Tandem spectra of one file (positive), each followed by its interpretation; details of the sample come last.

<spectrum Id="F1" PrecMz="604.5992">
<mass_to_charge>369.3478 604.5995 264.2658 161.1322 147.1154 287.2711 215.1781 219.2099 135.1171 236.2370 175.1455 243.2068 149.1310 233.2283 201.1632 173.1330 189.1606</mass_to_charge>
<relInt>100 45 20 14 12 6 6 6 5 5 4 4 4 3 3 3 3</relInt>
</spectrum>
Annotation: Small ions: 161.1322 C12H17+, 135.1171 C10H15+. No confident formula. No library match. Retention time: 511 s.

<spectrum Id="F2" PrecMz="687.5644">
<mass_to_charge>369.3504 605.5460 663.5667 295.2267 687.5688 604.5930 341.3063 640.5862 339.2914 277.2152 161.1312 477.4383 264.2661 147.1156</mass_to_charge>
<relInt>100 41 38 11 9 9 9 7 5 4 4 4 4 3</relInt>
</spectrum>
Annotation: Likely formula C47H74O3 ([M+H]+, ion C47H75O3+). Likely class: Steroids and steroid derivatives. (p = 0.73). Retention time: 512 s.
Peaks: 687.5688: precursor; 369.3504: C27H45+; 341.3063: C21H41O3+; 295.2267: C18H31O3+; 277.2152: C18H29O2+; 161.1312: C12H17+

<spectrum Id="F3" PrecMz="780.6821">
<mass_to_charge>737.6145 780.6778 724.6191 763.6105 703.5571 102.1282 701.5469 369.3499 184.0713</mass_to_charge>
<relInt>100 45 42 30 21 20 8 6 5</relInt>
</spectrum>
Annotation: Precursor loses C4H8 to 724.6191. Small ions: 102.1282 C6H16N+. No confident formula. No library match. Retention time: 528 s.

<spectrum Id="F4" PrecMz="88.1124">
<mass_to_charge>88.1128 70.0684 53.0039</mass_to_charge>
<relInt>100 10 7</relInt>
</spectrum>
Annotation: Tentative composition C5H14N+. May be an in-source fragment. Retention time: 529 s.

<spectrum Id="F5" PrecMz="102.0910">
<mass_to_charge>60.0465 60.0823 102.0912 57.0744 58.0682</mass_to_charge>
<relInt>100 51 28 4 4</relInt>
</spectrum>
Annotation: Tentative composition C5H12NO+. Retention time: 529 s.

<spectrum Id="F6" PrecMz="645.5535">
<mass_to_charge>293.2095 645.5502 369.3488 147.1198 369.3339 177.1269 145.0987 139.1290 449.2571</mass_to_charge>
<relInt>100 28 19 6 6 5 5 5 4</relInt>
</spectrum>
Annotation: Tentative composition C45H73O2+. This scan alone may not settle the call. Much of the strong signal is not assigned to this ion. Retention time: 530 s.

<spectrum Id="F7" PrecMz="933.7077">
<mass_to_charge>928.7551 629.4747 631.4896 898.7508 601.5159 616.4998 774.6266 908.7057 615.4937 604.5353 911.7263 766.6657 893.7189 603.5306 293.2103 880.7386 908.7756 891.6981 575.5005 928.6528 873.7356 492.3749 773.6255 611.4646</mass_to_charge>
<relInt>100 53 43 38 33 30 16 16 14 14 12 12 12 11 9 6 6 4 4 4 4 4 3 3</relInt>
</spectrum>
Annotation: Ion formula C57H98NaO8+; adduct and structure open. This ion alone may not settle the call. (p = 0.91). Retention time: 531 s.
Peaks: 891.6981: C55H96NaO7+ (loss of C2H2O); 293.2103: C18H29O3+

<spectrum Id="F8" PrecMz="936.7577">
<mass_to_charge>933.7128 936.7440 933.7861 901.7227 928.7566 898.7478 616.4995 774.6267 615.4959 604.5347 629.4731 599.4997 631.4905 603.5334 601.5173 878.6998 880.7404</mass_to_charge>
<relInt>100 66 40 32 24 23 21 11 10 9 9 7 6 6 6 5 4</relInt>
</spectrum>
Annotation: Tentative composition C59H102NO7+. This scan alone may not settle the call. Much of the strong signal is not assigned to this ion. Retention time: 531 s.

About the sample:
Source: Homo sapiens
Run details: material: plasma
Dataset: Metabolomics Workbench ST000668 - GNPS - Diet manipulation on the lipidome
Keywords: Metabolomics Workbench, ST000668, MS analysis
